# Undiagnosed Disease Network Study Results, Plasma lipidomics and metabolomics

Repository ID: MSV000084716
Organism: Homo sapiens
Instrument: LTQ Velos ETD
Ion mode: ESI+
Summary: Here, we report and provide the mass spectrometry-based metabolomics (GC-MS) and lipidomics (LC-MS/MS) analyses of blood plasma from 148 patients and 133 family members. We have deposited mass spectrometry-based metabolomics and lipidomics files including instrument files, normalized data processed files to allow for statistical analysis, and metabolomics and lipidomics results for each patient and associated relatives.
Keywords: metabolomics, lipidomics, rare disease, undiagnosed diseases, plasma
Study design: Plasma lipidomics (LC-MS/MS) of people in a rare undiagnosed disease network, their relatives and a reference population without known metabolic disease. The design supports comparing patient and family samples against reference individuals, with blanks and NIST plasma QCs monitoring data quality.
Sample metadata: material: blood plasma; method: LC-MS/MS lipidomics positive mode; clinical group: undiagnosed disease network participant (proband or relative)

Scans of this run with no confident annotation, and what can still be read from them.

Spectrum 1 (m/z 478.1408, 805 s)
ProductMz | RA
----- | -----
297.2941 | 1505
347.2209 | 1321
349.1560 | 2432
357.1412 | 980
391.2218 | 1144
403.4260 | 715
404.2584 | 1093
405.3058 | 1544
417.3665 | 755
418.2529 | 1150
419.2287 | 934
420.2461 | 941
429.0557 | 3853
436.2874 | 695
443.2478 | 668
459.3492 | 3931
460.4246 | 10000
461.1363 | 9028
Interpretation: Reads as siloxane background ion. This scan alone may not settle the call.

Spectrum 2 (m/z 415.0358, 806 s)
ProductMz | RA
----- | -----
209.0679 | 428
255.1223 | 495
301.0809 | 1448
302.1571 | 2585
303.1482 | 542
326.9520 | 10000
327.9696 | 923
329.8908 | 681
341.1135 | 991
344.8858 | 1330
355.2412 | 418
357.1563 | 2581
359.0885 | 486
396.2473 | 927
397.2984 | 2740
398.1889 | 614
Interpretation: Reads as inorganic or metal-containing ion. This scan alone may not settle the call.

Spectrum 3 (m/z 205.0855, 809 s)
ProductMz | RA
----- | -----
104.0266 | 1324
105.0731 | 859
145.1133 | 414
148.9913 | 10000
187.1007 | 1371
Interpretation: Tentative composition C12H13O3+. This scan alone may not settle the call. Much of the strong signal is not assigned to this ion.

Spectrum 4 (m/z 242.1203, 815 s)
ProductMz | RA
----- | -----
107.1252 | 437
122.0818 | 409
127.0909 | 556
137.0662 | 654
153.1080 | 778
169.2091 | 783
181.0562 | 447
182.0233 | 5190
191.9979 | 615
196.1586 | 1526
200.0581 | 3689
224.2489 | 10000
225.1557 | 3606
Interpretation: Tentative composition C12H20NO2S+. This scan alone may not settle the call. Much of the strong signal is not assigned to this ion.

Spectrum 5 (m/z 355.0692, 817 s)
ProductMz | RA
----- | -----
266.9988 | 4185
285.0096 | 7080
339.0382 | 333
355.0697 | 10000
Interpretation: Reads as siloxane background ion.

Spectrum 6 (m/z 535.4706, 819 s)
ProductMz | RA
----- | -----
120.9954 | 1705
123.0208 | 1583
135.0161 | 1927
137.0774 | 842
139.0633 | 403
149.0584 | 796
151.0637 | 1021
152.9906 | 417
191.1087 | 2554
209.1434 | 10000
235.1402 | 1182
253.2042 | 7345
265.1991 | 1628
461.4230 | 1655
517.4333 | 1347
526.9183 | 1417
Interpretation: Composition C34H63O4+; not identified further. This scan alone may not settle the call. Much of the strong signal is not assigned to this ion.

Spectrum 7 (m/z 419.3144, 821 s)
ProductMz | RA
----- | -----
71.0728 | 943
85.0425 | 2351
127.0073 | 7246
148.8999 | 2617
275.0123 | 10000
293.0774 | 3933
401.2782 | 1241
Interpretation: Composition C26H43O4+; not identified further. This scan alone may not settle the call. Much of the strong signal is not assigned to this ion.

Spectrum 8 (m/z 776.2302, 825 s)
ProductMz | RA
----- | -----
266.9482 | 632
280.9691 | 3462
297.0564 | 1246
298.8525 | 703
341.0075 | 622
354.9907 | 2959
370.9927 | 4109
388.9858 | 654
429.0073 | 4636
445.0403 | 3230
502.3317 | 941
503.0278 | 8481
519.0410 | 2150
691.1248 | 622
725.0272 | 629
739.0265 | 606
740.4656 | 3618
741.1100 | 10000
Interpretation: Reads as siloxane background ion. This scan alone may not settle the call.

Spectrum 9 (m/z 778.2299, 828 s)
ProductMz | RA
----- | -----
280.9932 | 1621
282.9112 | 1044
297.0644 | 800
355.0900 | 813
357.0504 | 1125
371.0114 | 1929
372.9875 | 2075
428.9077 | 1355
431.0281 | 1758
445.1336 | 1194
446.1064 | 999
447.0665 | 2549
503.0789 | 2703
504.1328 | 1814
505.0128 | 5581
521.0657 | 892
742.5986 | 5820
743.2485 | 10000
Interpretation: Reads as siloxane background ion. This scan alone may not settle the call.

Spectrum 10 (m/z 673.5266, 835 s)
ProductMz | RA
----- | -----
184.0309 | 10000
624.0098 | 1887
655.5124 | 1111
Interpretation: Likely the lipid SM 32:2;O2 (C37H73N2O6P, [M+H]+). This ion alone may not settle the call.

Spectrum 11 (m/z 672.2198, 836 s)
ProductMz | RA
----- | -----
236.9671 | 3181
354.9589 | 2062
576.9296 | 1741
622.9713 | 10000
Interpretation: Reads as siloxane background ion. This scan alone may not settle the call.

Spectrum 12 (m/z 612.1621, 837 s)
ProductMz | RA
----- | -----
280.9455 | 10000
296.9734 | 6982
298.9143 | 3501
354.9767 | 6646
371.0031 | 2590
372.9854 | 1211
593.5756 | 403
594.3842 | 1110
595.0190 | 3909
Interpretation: Reads as siloxane background ion. This scan alone may not settle the call.

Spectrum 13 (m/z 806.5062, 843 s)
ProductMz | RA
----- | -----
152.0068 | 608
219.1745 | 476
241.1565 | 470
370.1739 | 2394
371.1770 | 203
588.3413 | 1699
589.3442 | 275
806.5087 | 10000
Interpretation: [M+Na]+ of C48H69N3O6; a weak lead is CC(C)Cc1cc(Cn2c(=O)n(Cc3cc(CC(C)C)c(O)c(C(C)(C)C)c3)c(=O)n(Cc3cc(CC(C)C)c(O)c(C(C)(C)C)c3)c2=O)cc(C(C)(C)C)c1O or something close to it.
Assigned peaks: 152.0068 C3H3N3NaO3+; 219.1745 C15H23O+; 241.1565 C15H22NaO+; 370.1739 C18H25N3NaO4+; 806.5087 C48H69N3NaO6+ (precursor)
Candidates for C48H69N3O6 [M+Na]+, with the chance of each: Irganox 3114, CC(C)(C)c1cc(Cn2c(=O)n(Cc3cc(C(C)(C)C)c(O)c(C(C)(C)C)c3)c(=O)n(Cc3cc(C(C)(C)C)c(O)c(C(C)(C)C)c3)c2=O)cc(C(C)(C)C)c1O (30%); CC(C)Cc1cc(Cn2c(=O)n(Cc3cc(CC(C)C)c(O)c(C(C)(C)C)c3)c(=O)n(Cc3cc(CC(C)C)c(O)c(C(C)(C)C)c3)c2=O)cc(C(C)(C)C)c1O (3%); other (67%)

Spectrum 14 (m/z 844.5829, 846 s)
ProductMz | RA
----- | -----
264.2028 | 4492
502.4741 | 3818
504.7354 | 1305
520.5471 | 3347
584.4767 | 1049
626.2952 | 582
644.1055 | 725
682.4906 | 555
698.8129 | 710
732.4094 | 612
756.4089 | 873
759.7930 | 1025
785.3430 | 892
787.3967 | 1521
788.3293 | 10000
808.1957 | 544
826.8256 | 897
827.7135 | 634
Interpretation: Tentative composition C49H83NO8P+. Much of the strong signal is not assigned to this ion.

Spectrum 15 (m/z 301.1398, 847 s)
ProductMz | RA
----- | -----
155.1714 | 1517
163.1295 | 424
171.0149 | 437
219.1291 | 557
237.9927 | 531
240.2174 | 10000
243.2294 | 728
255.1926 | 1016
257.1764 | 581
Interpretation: Tentative composition C16H22NaO4+. This ion alone may not settle the call.

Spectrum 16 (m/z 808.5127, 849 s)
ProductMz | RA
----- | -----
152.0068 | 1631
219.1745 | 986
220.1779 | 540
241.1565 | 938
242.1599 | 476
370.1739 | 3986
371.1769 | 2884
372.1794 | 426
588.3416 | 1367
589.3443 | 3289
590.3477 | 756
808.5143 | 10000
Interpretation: Tentative composition C48H69N3NaO6+. What was isolated is the M+2 isotope of that ion.

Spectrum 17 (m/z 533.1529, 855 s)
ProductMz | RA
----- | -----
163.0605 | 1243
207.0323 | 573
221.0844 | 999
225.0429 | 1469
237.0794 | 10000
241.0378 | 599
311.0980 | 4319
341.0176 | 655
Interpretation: Candidate ion formulas, none certain: C20H29N4O11S+ (100% of fragment height).

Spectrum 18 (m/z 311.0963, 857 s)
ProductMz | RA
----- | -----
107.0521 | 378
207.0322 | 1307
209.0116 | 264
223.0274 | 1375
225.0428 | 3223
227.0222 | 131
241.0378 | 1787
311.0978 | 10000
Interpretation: Reads as siloxane background ion.

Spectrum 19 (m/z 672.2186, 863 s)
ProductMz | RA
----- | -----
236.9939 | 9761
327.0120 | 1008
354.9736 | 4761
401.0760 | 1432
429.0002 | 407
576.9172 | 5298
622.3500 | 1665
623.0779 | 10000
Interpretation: Reads as siloxane background ion. This scan alone may not settle the call.

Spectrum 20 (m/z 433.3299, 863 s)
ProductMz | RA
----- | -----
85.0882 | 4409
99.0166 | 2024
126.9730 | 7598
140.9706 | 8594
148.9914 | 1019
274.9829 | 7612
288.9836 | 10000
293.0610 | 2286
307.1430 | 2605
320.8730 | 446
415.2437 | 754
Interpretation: Tentative composition C27H45O4+. This scan alone may not settle the call. Much of the strong signal is not assigned to this ion.

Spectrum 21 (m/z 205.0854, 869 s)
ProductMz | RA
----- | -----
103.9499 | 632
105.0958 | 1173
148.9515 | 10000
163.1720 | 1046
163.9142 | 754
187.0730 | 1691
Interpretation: Tentative composition C12H13O3+. This scan alone may not settle the call. Much of the strong signal is not assigned to this ion.

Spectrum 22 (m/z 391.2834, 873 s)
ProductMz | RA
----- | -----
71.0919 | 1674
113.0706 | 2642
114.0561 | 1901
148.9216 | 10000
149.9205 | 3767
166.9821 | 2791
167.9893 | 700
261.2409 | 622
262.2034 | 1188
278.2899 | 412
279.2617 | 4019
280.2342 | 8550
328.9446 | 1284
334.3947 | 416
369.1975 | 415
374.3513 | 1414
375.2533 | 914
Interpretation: Tentative composition C24H39O4+. Much of the strong signal is not assigned to this ion.

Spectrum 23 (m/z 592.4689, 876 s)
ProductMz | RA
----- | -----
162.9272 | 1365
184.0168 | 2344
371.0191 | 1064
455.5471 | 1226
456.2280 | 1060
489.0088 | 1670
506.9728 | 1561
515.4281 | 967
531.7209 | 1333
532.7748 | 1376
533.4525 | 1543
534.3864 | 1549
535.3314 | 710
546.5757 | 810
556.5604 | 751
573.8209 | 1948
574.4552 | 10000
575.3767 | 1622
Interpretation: Composition C32H67NO6P+; not identified further. This scan alone may not settle the call.

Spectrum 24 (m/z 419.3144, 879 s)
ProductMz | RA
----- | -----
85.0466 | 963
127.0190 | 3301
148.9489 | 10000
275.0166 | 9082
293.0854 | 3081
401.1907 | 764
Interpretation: Composition C26H43O4+; not identified further. This scan alone may not settle the call. Much of the strong signal is not assigned to this ion.

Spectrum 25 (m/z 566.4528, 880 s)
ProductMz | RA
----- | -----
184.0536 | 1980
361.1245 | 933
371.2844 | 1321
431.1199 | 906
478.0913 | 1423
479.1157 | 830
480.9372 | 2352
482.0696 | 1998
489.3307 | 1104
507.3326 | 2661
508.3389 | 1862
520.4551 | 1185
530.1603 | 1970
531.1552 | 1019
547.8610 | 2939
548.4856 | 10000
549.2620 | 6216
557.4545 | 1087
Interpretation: Composition C30H65NO6P+; not identified further. This scan alone may not settle the call. Much of the strong signal is not assigned to this ion.
